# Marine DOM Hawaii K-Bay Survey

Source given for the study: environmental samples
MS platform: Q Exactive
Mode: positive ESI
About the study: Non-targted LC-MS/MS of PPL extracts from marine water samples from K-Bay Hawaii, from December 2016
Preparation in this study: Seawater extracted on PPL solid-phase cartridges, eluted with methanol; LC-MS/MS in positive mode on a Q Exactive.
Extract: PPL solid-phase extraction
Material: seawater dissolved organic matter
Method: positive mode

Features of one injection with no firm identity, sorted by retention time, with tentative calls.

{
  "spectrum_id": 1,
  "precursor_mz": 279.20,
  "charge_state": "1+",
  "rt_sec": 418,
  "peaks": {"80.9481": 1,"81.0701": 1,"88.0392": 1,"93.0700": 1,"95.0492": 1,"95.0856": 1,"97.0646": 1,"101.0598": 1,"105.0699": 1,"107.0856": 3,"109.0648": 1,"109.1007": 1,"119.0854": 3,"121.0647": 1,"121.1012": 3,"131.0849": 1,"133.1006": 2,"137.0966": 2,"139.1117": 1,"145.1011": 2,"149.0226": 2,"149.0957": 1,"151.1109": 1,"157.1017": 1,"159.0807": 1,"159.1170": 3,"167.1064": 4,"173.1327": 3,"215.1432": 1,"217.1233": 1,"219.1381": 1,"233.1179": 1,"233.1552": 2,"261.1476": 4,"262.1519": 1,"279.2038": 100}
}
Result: Unknown.

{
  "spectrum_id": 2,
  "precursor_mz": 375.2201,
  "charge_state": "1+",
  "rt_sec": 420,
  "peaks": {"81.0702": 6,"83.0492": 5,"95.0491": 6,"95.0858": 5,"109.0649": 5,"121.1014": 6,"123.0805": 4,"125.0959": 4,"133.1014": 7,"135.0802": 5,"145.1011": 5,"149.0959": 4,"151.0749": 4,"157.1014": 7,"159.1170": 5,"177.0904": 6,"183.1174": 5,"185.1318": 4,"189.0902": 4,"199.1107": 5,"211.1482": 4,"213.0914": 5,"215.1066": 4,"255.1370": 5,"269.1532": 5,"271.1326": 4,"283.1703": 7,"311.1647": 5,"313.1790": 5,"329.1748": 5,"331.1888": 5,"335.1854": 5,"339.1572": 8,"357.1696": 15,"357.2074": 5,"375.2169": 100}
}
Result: Small ions: 159.1170 C12H15+, 157.1014 C12H13+, 149.0959 C10H13O+, 145.1011 C11H13+, 133.1014 C10H13+, 125.0959 C8H13O+, 123.0805 C8H11O+, 121.1014 C9H13+, 109.0649 C7H9O+, 95.0858 C7H11+, 95.0491 C6H7O+, 83.0492 C5H7O+, 81.0702 C6H9+.

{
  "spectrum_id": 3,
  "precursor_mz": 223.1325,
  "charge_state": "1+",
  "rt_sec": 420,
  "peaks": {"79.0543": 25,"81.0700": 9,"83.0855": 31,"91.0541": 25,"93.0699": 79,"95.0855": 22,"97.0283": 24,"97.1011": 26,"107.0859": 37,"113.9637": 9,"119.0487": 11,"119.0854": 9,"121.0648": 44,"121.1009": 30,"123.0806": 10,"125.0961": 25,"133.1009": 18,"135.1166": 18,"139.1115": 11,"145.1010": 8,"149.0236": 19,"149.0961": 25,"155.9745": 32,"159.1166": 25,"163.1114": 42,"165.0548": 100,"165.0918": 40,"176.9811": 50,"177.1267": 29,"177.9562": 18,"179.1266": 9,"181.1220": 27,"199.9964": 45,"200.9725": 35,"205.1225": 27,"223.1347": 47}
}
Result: Small ions: 165.0918 C10H13O2+, 159.1166 C12H15+, 149.0961 C10H13O+, 145.1010 C11H13+, 135.1166 C10H15+, 133.1009 C10H13+, 125.0961 C8H13O+, 123.0806 C8H11O+, 121.1009 C9H13+, 121.0648 C8H9O+, 119.0854 C9H11+, 107.0859 C8H11+, 97.1011 C7H13+, 97.0283 C5H5O2+, 95.0855 C7H11+, 93.0699 C7H9+, 91.0541 C7H7+, 83.0855 C6H11+, 81.0700 C6H9+, 79.0543 C6H7+.

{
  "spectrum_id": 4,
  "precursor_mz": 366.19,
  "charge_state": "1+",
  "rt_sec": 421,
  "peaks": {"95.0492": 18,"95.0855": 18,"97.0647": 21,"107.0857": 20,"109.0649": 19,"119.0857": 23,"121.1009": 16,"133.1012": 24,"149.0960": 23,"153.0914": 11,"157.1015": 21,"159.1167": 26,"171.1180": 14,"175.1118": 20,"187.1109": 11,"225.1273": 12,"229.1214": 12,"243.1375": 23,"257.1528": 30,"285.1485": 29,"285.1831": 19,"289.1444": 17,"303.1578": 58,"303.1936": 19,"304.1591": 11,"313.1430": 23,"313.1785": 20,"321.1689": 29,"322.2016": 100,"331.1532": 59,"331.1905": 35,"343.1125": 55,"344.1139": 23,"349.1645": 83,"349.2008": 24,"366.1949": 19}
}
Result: Small ions: 159.1167 C12H15+, 157.1015 C12H13+, 153.0914 C9H13O2+, 149.0960 C10H13O+, 133.1012 C10H13+, 121.1009 C9H13+, 119.0857 C9H11+, 109.0649 C7H9O+, 107.0857 C8H11+, 97.0647 C6H9O+, 95.0855 C7H11+, 95.0492 C6H7O+.

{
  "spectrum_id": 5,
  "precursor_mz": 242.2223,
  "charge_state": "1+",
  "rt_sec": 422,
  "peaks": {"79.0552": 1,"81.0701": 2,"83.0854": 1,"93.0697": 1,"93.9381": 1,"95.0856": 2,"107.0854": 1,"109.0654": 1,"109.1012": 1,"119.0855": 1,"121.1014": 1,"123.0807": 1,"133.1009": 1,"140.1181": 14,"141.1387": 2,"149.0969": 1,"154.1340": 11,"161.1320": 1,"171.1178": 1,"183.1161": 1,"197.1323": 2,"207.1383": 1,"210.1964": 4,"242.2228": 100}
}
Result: Small ions: 154.1340 C8H16N3+, 141.1387 C8H17N2+, 140.1181 C7H14N3+, 109.1012 C8H13+, 95.0856 C7H11+, 83.0854 C6H11+, 81.0701 C6H9+.

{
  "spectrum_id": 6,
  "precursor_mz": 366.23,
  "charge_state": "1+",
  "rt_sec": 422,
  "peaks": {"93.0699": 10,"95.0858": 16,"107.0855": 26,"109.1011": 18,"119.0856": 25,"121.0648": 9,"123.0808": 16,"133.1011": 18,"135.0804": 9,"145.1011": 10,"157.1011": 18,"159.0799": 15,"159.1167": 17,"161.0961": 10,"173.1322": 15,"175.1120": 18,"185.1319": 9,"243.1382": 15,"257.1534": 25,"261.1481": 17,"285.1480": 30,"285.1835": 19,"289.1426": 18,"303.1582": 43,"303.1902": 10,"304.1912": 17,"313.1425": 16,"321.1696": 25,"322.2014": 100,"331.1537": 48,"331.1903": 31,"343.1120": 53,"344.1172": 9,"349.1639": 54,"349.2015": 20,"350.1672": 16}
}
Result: Small ions: 173.1322 C13H17+, 159.1167 C12H15+, 157.1011 C12H13+, 145.1011 C11H13+, 135.0804 C9H11O+, 133.1011 C10H13+, 123.0808 C8H11O+, 121.0648 C8H9O+, 119.0856 C9H11+, 109.1011 C8H13+, 107.0855 C8H11+, 95.0858 C7H11+, 93.0699 C7H9+.

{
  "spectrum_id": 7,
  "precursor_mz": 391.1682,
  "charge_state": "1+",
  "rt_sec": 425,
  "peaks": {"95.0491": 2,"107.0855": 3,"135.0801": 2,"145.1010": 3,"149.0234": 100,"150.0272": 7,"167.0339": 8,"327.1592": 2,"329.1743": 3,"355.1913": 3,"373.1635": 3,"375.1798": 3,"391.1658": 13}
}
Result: No confident match or formula.

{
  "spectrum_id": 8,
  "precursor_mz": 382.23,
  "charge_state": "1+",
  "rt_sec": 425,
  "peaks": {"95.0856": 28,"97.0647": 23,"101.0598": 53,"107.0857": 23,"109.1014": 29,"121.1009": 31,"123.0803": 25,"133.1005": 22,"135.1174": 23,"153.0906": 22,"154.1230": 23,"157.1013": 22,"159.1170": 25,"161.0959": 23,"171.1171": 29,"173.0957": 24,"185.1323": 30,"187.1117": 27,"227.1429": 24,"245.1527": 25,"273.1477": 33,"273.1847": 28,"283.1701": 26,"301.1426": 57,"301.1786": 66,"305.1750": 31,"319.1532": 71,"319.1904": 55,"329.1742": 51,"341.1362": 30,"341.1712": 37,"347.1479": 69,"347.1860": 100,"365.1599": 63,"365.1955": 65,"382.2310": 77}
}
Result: Small ions: 171.1171 C13H15+, 159.1170 C12H15+, 157.1013 C12H13+, 154.1230 C9H16NO+, 135.1174 C10H15+, 133.1005 C10H13+, 123.0803 C8H11O+, 121.1009 C9H13+, 109.1014 C8H13+, 107.0857 C8H11+, 101.0598 C5H9O2+, 97.0647 C6H9O+, 95.0856 C7H11+.

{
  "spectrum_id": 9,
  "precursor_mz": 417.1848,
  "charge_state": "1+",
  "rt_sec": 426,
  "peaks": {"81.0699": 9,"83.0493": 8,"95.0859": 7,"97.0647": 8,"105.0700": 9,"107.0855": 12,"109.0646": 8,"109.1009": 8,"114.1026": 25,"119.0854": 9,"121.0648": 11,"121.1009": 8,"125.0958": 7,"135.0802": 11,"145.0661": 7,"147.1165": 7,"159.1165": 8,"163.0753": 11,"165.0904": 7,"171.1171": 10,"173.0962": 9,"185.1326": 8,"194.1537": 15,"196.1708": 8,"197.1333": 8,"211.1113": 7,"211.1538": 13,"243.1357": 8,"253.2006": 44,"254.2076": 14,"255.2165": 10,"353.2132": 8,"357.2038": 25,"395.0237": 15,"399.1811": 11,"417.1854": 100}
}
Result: Small ions: 171.1171 C13H15+, 159.1165 C12H15+, 147.1165 C11H15+, 121.1009 C9H13+, 121.0648 C8H9O+, 119.0854 C9H11+, 114.1026 C5H12N3+, 109.1009 C8H13+, 109.0646 C7H9O+, 107.0855 C8H11+, 105.0700 C8H9+, 97.0647 C6H9O+, 95.0859 C7H11+, 83.0493 C5H7O+, 81.0699 C6H9+.

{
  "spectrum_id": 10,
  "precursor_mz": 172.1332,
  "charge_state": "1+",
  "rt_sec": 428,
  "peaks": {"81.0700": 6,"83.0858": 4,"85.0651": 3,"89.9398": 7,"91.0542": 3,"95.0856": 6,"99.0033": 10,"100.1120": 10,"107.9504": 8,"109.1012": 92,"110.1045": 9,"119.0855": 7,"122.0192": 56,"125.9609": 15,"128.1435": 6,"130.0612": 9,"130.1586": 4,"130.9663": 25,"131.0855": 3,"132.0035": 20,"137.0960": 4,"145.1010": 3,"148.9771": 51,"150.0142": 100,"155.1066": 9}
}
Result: Small ions: 155.1066 C9H15O2+, 128.1435 C8H18N+, 109.1012 C8H13+, 100.1120 C6H14N+, 95.0856 C7H11+, 81.0700 C6H9+.

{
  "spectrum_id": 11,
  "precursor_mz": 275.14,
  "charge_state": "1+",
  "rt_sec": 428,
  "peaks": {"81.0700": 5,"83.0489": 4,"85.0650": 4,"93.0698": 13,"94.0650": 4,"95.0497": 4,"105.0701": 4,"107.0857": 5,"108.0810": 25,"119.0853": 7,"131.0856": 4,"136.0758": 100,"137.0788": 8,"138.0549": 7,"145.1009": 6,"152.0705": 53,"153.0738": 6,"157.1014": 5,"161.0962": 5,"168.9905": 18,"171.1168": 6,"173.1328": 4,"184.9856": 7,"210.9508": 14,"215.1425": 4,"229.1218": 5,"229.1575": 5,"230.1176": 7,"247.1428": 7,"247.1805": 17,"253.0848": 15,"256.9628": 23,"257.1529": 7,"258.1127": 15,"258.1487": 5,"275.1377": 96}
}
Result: Small ions: 171.1168 C13H15+, 152.0705 C8H10NO2+, 145.1009 C11H13+, 138.0549 C7H8NO2+, 136.0758 C8H10NO+, 119.0853 C9H11+, 108.0810 C7H10N+, 107.0857 C8H11+, 93.0698 C7H9+, 81.0700 C6H9+.

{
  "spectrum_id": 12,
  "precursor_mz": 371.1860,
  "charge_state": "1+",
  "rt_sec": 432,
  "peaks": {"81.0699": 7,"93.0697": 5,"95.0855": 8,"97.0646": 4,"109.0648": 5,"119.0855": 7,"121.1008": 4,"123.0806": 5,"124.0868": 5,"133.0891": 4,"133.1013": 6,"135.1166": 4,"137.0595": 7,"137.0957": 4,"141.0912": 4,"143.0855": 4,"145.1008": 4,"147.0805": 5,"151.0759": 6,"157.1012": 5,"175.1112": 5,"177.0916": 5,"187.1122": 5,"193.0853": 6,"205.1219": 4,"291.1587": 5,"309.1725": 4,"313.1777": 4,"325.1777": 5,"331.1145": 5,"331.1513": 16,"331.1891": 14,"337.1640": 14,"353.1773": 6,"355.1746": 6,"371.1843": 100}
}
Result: Small ions: 157.1012 C12H13+, 151.0759 C9H11O2+, 145.1008 C11H13+, 143.0855 C11H11+, 141.0912 C8H13O2+, 135.1166 C10H15+, 133.1013 C10H13+, 124.0868 C6H10N3+, 123.0806 C8H11O+, 121.1008 C9H13+, 119.0855 C9H11+, 109.0648 C7H9O+, 97.0646 C6H9O+, 95.0855 C7H11+, 93.0697 C7H9+, 81.0699 C6H9+.

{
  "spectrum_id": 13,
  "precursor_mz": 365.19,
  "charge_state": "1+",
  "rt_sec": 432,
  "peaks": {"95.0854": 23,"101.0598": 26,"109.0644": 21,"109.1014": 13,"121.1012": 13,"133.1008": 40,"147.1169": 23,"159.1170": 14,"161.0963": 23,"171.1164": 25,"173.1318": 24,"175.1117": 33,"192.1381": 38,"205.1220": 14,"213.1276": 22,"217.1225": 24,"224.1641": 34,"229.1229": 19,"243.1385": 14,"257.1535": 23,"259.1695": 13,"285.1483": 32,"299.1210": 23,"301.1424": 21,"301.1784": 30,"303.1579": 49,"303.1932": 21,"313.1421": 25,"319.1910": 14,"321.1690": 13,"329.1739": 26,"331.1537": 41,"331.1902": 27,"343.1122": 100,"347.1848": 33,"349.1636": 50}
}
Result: Reads as metal adduct ion.

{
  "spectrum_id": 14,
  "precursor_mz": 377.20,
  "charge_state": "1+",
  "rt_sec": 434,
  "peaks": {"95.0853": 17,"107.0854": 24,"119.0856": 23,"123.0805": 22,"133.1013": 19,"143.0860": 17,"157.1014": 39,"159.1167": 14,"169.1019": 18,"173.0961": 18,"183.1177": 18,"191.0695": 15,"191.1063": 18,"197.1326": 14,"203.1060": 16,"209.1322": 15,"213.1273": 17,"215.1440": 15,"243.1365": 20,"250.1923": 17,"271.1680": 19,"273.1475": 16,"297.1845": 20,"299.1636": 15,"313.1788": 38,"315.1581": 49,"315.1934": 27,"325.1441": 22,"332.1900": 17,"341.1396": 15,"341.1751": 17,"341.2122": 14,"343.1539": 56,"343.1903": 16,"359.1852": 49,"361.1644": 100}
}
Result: Small ions: 169.1019 C13H13+, 159.1167 C12H15+, 157.1014 C12H13+, 143.0860 C11H11+, 133.1013 C10H13+, 123.0805 C8H11O+, 119.0856 C9H11+, 107.0854 C8H11+, 95.0853 C7H11+.

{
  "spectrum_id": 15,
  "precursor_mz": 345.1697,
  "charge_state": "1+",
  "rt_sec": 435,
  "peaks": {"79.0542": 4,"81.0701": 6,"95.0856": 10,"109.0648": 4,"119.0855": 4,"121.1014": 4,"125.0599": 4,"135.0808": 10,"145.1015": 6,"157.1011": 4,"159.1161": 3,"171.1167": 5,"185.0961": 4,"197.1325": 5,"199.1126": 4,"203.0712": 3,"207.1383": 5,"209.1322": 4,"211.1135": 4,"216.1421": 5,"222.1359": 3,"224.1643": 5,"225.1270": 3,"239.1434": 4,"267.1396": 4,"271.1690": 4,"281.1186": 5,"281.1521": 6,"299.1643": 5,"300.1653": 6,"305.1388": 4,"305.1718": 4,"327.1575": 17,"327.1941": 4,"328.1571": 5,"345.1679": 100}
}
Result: Small ions: 171.1167 C13H15+, 157.1011 C12H13+, 145.1015 C11H13+, 135.0808 C9H11O+, 125.0599 C7H9O2+, 121.1014 C9H13+, 119.0855 C9H11+, 109.0648 C7H9O+, 95.0856 C7H11+, 81.0701 C6H9+, 79.0542 C6H7+.

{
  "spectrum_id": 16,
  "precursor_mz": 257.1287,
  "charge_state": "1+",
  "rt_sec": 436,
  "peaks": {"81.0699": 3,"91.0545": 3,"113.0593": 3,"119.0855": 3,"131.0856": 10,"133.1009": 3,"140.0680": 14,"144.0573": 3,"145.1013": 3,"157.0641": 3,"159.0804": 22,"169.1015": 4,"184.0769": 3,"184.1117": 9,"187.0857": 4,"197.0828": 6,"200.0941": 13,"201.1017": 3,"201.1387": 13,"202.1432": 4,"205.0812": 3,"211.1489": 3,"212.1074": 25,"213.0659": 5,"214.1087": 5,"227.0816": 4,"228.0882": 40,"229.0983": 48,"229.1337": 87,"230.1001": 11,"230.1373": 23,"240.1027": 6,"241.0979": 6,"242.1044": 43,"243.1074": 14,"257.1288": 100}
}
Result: Small ions: 131.0856 C10H11+.
